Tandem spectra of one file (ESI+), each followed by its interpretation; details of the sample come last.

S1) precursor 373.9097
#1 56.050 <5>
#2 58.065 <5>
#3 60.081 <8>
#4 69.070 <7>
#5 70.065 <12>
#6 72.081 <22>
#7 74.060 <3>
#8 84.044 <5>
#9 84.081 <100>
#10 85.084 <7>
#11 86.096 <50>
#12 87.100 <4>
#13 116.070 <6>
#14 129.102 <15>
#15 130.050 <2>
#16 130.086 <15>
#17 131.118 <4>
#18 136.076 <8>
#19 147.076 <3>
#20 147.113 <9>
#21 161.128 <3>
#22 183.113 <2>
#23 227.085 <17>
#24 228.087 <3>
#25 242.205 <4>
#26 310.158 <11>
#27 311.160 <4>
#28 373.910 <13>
By mass alone: 147.113 C6H15N2O2+, 136.076 C8H10NO+, 130.086 C6H12NO2+, 129.102 C6H13N2O+, 116.070 C5H10NO2+, 86.096 C5H12N+, 84.081 C5H10N+, 84.044 C4H6NO+, 72.081 C4H10N+, 70.065 C4H8N+, 69.070 C5H9+, 60.081 C3H10N+, 56.050 C3H6N+. It comes off at 184 s.

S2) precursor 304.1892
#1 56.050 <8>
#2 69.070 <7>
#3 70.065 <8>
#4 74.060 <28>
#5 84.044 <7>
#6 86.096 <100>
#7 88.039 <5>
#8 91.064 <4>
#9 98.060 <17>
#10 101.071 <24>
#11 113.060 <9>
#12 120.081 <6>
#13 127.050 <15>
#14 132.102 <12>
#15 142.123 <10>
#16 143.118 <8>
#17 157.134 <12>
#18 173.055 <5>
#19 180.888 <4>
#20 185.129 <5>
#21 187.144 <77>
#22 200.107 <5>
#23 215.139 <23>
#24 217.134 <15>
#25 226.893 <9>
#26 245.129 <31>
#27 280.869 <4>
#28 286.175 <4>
By mass alone: 157.134 C8H17N2O+, 143.118 C7H15N2O+, 142.123 C8H16NO+, 132.102 C6H14NO2+, 120.081 C8H10N+, 113.060 C6H9O2+, 101.071 C4H9N2O+, 98.060 C5H8NO+, 86.096 C5H12N+, 84.044 C4H6NO+, 74.060 C3H8NO+, 70.065 C4H8N+, 69.070 C5H9+, 56.050 C3H6N+. It comes off at 123 s.

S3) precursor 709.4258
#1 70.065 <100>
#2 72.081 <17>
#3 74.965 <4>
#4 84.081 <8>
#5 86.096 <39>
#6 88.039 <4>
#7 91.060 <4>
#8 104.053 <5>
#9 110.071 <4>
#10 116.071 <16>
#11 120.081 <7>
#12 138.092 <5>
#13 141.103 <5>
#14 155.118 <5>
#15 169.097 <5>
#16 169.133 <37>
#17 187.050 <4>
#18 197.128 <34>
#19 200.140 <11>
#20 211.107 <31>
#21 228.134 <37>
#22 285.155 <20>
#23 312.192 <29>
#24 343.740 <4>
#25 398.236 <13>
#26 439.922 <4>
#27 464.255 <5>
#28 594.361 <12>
By mass alone: 169.133 C9H17N2O+, 155.118 C8H15N2O+, 141.103 C7H13N2O+, 120.081 C8H10N+, 116.071 C5H10NO2+, 86.096 C5H12N+, 84.081 C5H10N+, 72.081 C4H10N+, 70.065 C4H8N+. It comes off at 278 s.

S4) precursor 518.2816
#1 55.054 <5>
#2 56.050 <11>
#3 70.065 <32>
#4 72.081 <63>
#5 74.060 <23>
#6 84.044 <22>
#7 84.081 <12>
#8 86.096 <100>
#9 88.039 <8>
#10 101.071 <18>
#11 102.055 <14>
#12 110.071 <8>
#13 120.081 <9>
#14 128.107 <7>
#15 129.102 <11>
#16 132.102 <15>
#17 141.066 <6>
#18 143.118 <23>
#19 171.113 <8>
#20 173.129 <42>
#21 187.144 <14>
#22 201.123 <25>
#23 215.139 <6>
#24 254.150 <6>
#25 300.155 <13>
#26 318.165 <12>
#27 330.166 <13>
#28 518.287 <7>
Best ion formula, uncertain: C22H40N5O9+. This spectrum alone may not be enough to confirm it. Confidence 0.72. It comes off at 222 s.
Peak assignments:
- 55.054 C4H7+
- 56.050 C3H6N+
- 70.065 C4H8N+
- 72.081 C4H10N+
- 74.060 C3H8NO+
- 84.044 C4H6NO+
- 84.081 C5H10N+
- 86.096 C5H12N+
- 88.039 C3H6NO2+
- 101.071 C4H9N2O+
- 102.055 C4H8NO2+
- 110.071 C5H8N3+
- 120.081 C8H10N+
- 128.107 C7H14NO+
- 129.102 C6H13N2O+
- 132.102 C6H14NO2+
- 141.066 C6H9N2O2+
- 143.118 C7H15N2O+
- 171.113 C8H15N2O2+
- 173.129 C8H17N2O2+
- 187.144 C9H19N2O2+
- 201.123 C9H17N2O3+
- 215.139 C10H19N2O3+
- 254.150 C12H20N3O3+
- 300.155 C13H22N3O5+
- 318.165 C13H24N3O6+
- 330.166 C14H24N3O6+
- 518.287 C22H40N5O9+ precursor

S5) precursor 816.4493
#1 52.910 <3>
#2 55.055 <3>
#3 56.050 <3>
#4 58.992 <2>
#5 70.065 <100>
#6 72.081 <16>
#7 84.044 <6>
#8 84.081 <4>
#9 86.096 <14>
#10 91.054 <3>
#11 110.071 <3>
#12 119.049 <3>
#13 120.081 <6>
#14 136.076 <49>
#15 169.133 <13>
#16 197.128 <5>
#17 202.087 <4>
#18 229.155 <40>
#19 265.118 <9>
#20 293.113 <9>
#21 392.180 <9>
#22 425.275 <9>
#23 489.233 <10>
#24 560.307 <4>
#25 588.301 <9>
Ion C40H62N7O11+, likely [M+H]+ of C40H61N7O11; structure open. Likely class: Carboxylic acids and derivatives. Confidence 0.89. It comes off at 279 s.
Peak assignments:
- 70.065 C4H8N+
- 72.081 C4H10N+
- 84.044 C4H6NO+
- 86.096 C5H12N+
- 120.081 C8H10N+
- 136.076 C8H10NO+
- 169.133 C9H17N2O+
- 197.128 C10H17N2O2+
- 229.155 C11H21N2O3+
- 265.118 C13H17N2O4+
- 293.113 C14H17N2O5+
- 588.301 C29H42N5O8+

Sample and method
Organism or sample type: Mus musculus
Acquired on: Q Exactive
This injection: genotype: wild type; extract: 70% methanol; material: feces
Dataset: BAAT knockout mouse metabolome
Repository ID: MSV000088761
